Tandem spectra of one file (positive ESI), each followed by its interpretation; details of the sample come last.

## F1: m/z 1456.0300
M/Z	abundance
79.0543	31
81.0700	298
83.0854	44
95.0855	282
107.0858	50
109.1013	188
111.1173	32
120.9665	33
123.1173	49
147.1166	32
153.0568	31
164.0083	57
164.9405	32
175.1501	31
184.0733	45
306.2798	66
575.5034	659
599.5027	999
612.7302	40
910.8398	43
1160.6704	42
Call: Fragments with one fitting formula: 109.1013 C8H13+, 107.0858 C8H11+, 95.0855 C7H11+, 81.0700 C6H9+. tR 7.7 min.

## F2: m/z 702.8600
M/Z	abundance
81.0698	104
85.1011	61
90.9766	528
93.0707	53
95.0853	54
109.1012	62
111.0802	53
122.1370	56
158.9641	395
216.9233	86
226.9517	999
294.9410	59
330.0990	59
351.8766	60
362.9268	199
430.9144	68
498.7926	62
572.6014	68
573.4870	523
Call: Fragments with one fitting formula: 109.1012 C8H13+, 95.0853 C7H11+, 93.0707 C7H9+, 85.1011 C6H13+, 81.0698 C6H9+. tR 7.7 min.

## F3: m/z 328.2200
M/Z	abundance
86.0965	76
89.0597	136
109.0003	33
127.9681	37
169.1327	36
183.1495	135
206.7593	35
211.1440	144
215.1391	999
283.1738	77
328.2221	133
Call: Fragments with one fitting formula: 89.0597 C4H9O2+, 86.0965 C5H12N+. tR 2.0 min.

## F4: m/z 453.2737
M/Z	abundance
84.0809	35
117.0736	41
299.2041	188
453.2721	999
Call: Best ion formula, uncertain: C25H38N2NaO4+. This ion alone may not settle the call. tR 2.6 min.

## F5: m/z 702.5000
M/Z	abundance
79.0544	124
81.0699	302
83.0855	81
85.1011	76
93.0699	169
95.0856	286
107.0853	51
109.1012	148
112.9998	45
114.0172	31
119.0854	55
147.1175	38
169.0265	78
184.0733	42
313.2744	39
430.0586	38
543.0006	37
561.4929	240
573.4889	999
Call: Fragments with one fitting formula: 119.0854 C9H11+, 109.1012 C8H13+, 107.0853 C8H11+, 95.0856 C7H11+, 93.0699 C7H9+, 85.1011 C6H13+, 83.0855 C6H11+, 81.0699 C6H9+, 79.0544 C6H7+. Tentative formulas, best first: C38H74NO6P2+, score 0.22. tR 5.1 min.

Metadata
Species: Zea mays, Bacillus subtilis
MS platform: Q-Exactive
Preparation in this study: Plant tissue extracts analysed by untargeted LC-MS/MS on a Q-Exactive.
Run details: material: root; time: time point T4
Title: Corn Time Laps II
